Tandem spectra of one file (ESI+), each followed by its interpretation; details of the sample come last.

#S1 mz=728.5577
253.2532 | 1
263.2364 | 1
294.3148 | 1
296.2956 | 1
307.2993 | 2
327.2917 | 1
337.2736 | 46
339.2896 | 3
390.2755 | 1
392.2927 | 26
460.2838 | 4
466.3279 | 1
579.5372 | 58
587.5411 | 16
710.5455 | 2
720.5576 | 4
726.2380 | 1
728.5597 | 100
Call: A weak lead: PE O-36:3, C41H78NO7P, [M+H]+. Estimated probability 0.50. RT 7.2 min.
Peak formulas, by exact mass: 307.2993 = C21H39O+; 337.2736 = C21H37O3+; 339.2896 = C21H39O3+; 460.2838 = C23H43NO6P+; 587.5411 = C39H71O3+; 728.5597 = precursor

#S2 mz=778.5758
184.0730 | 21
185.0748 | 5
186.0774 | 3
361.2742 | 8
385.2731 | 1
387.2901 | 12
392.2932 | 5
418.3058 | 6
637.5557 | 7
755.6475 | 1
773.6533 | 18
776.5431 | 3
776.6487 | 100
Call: Best ion formula, uncertain: C45H81NO7P+. A better scan would help confirm this. RT 7.3 min.

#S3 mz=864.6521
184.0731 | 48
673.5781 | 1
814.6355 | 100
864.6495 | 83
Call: Best ion formula, uncertain: C50H91NO8P+. A better scan would help confirm this. Estimated probability 0.70. RT 7.3 min.
Peak formulas, by exact mass: 184.0731 = C5H15NO4P+; 814.6355 = C46H89NO8P+ (loss of C4H2); 864.6495 = precursor

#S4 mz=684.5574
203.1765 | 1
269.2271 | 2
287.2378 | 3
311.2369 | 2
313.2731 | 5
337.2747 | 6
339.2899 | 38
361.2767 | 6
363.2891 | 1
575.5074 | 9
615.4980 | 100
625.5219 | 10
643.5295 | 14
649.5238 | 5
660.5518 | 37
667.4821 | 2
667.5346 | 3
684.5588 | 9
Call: Best ion formula, uncertain: C43H74NO5+. RT 7.5 min.
Peak formulas, by exact mass: 313.2731 = C19H37O3+; 337.2747 = C21H37O3+; 339.2899 = C21H39O3+; 615.4980 = C39H67O5+ (loss of C4H7N); 625.5219 = C41H69O4+ (loss of C2H5NO); 643.5295 = C41H71O5+ (loss of C2H3N); 684.5588 = precursor

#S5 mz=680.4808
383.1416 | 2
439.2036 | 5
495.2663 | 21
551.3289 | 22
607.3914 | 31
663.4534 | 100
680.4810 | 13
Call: Tentatively Tris(2,4-di-tert-butylphenyl)phosphate, CC(C)(C)c1ccc(OP(=O)(Oc2ccc(C(C)(C)C)cc2C(C)(C)C)Oc2ccc(C(C)(C)C)cc2C(C)(C)C)c(C(C)(C)C)c1 (C42H63O4P, [M+NH4]+). Likely class: Organic phosphoric acids and derivatives. Estimated probability 0.55. RT 7.6 min.
Possible structures for C42H63O4P [M+NH4]+ (probability): Tris(2,4-di-tert-butylphenyl)phosphate, CC(C)(C)c1ccc(OP(=O)(Oc2ccc(C(C)(C)C)cc2C(C)(C)C)Oc2ccc(C(C)(C)C)cc2C(C)(C)C)c(C(C)(C)C)c1 55%; tris(3,5-ditert-butylphenyl) phosphate, CC(C)(C)c1cc(OP(=O)(Oc2cc(C(C)(C)C)cc(C(C)(C)C)c2)Oc2cc(C(C)(C)C)cc(C(C)(C)C)c2)cc(C(C)(C)C)c1 4%; other 41%
Peak formulas, by exact mass: 439.2036 = C26H32O4P+; 495.2663 = C30H40O4P+; 551.3289 = C34H48O4P+; 607.3914 = C38H56O4P+ (loss of C4H11N); 663.4534 = C42H64O4P+ (loss of NH3); 680.4810 = precursor

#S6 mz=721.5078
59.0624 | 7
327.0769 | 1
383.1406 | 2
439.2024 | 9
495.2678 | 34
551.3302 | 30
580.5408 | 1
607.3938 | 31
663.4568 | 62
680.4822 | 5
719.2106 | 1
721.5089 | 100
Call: Best ion formula, uncertain: C44H70N2O4P+. This ion alone may not settle the call. Estimated probability 0.87. RT 7.6 min.
Peak formulas, by exact mass: 439.2024 = C26H32O4P+; 495.2678 = C30H40O4P+; 551.3302 = C34H48O4P+; 663.4568 = C42H64O4P+ (loss of C2H6N2); 680.4822 = C42H67NO4P+ (loss of C2H3N); 721.5089 = precursor

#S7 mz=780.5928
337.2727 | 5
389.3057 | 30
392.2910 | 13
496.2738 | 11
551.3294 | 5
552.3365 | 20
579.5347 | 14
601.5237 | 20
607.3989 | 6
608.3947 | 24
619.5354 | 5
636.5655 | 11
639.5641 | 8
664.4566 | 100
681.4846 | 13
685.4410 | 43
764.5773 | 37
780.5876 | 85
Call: Best ion formula, uncertain: C45H83NO7P+. RT 7.6 min.

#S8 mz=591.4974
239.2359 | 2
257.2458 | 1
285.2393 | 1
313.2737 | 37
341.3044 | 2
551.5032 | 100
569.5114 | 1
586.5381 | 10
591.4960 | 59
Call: Best ion formula, uncertain: C35H68NaO5+. RT 7.9 min.
Peak formulas, by exact mass: 313.2737 = C19H37O3+; 591.4960 = precursor

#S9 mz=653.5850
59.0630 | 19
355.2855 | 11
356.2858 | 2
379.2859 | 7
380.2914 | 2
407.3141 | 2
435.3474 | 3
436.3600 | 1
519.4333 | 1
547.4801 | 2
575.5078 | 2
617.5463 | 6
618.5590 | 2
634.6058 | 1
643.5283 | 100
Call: Ion formula C39H77N2O5+; adduct and structure open. This ion alone may not settle the call. Much of the strong signal is not assigned to this ion. RT 8.0 min.

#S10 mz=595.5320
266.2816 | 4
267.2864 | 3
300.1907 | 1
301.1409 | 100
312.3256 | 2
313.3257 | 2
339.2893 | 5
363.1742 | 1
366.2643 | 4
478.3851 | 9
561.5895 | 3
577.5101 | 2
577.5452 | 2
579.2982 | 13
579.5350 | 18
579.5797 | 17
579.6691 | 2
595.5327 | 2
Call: Best ion formula, uncertain: C37H71O5+. RT 8.0 min.

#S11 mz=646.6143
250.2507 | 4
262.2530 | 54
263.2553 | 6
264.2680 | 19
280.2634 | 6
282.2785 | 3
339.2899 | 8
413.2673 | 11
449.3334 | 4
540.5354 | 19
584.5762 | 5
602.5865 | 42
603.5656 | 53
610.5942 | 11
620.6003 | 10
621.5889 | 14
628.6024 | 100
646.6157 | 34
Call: Likely the lipid Cer 42:3;O2 (C42H79NO3, [M+H]+). Estimated probability 0.84. RT 8.1 min.
Peak formulas, by exact mass: 262.2530 = C18H32N+; 264.2680 = C18H34N+; 280.2634 = C18H34NO+; 339.2899 = C21H39O3+; 540.5354 = C34H70NO3+; 584.5762 = C40H74NO+ (loss of C2H6O2); 602.5865 = C40H76NO2+ (loss of C2H4O); 610.5942 = C42H76NO+ (loss of 2 H2O); 620.6003 = C40H78NO3+ (loss of C2H2); 628.6024 = C42H78NO2+ (loss of H2O); 646.6157 = precursor

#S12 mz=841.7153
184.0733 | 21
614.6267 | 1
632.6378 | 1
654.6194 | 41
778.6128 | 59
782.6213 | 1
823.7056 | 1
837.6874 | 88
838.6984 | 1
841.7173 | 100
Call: Best ion formula, uncertain: C49H98N2O6P+. RT 8.1 min.

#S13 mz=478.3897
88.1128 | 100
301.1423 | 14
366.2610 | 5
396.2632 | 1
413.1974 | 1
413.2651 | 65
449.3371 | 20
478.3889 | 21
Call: Best ion formula, uncertain: C29H52NO4+. A better scan would help confirm this. Estimated probability 0.79. RT 8.3 min.
Peak formulas, by exact mass: 88.1128 = C5H14N+; 366.2610 = C21H36NO4+; 478.3889 = precursor

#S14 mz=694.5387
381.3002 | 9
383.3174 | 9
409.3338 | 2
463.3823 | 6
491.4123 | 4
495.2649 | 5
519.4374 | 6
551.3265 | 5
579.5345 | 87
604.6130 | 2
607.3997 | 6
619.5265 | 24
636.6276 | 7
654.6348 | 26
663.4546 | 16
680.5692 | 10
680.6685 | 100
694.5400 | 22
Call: Ion formula C37H77NO8P+; adduct and structure open. Much of the strong signal is not assigned to this ion. RT 8.4 min.

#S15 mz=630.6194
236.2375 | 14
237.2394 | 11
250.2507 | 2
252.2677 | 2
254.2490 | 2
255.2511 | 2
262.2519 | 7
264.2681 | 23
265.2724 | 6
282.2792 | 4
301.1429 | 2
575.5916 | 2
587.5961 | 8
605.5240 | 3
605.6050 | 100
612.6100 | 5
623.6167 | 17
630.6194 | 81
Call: Best ion formula, uncertain: C42H80NO2+. A better scan would help confirm this. RT 8.5 min.

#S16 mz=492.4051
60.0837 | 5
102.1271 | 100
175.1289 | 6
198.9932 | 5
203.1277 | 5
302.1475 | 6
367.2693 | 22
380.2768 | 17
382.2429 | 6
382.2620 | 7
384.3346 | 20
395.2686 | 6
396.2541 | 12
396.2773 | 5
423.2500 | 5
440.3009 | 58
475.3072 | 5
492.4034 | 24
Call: Best ion formula, uncertain: C30H54NO4+. Estimated probability 0.55. RT 8.6 min.
Peak formulas, by exact mass: 203.1277 = C10H19O4+; 367.2693 = C21H37NO4+•; 380.2768 = C22H38NO4+; 492.4034 = precursor

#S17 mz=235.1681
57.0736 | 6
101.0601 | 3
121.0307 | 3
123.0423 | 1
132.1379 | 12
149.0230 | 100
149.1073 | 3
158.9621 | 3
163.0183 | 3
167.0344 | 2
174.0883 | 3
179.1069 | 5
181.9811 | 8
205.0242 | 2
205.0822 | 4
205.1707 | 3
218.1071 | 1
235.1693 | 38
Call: Likely formula C15H22O2 ([M+H]+, ion C15H23O2+). Much of the strong signal is not assigned to this ion. RT 8.6 min.

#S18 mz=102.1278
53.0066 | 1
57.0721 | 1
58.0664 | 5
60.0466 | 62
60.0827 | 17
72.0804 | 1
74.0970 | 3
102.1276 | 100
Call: Best ion formula, uncertain: C6H16N+. RT 8.9 min.

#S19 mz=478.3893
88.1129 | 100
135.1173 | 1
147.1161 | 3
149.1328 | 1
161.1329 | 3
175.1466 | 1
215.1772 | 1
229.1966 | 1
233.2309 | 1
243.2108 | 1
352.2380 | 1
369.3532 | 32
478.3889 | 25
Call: Best ion formula, uncertain: C29H52NO4+. Likely class: Steroids and steroid derivatives. Estimated probability 0.81. RT 9.0 min.
Peak formulas, by exact mass: 88.1129 = C5H14N+; 369.3532 = C27H45+; 478.3889 = precursor

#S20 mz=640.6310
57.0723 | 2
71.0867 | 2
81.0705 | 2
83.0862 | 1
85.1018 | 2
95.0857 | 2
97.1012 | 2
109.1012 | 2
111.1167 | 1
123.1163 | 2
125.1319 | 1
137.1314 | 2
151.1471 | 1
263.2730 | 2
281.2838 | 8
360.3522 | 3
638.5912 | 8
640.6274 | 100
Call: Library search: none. No confident formula. By mass alone: 151.1471 C11H19+, 125.1319 C9H17+, 123.1163 C9H15+, 111.1167 C8H15+, 109.1012 C8H13+, 97.1012 C7H13+, 95.0857 C7H11+, 85.1018 C6H13+, 83.0862 C6H11+, 81.0705 C6H9+. RT 9.2 min.

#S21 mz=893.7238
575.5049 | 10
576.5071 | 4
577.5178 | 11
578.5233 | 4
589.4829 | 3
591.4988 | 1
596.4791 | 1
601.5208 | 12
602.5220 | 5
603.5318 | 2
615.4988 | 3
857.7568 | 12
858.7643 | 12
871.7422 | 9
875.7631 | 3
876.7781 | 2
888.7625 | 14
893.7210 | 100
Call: Ion formula C55H98NaO7+; adduct and structure open. Likely class: Glycerolipids. This ion alone may not settle the call. Estimated probability 0.98. RT 9.4 min.
Peak formulas, by exact mass: 575.5049 = C37H67O4+; 591.4988 = C37H67O5+; 601.5208 = C39H69O4+; 893.7210 = precursor

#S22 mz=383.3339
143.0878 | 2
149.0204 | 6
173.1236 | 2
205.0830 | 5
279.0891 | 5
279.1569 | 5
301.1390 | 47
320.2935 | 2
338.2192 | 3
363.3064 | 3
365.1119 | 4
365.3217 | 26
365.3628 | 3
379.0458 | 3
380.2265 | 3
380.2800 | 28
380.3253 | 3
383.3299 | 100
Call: Best ion formula, uncertain: C27H43O+. Possibly formed in the source. RT 9.5 min.

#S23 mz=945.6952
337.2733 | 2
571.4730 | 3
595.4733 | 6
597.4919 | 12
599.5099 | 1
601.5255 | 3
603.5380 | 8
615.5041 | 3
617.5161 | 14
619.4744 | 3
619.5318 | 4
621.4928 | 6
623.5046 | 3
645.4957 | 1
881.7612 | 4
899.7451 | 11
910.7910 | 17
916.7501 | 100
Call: Best ion formula, uncertain: C61H94NaO6+. This ion alone may not settle the call. Much of the strong signal is not assigned to this ion. RT 9.6 min.

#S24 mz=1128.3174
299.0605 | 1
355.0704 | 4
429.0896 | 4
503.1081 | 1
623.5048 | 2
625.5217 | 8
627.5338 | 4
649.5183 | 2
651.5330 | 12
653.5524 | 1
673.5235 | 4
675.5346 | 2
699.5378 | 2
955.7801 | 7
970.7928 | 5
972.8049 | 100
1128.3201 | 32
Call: Reads as siloxane background ion. A better scan would help confirm this. Estimated probability 0.93. RT 10.1 min.

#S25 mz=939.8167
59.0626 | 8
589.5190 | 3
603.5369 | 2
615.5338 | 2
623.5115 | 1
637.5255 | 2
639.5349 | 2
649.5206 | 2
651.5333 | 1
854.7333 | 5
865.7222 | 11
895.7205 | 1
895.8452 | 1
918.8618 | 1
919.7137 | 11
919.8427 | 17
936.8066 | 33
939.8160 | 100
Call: Best ion formula, uncertain: C59H107N2O6+. This ion alone may not settle the call. RT 10.3 min.

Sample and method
Run type: pooled QC
Method: QTOF positive mode
Project: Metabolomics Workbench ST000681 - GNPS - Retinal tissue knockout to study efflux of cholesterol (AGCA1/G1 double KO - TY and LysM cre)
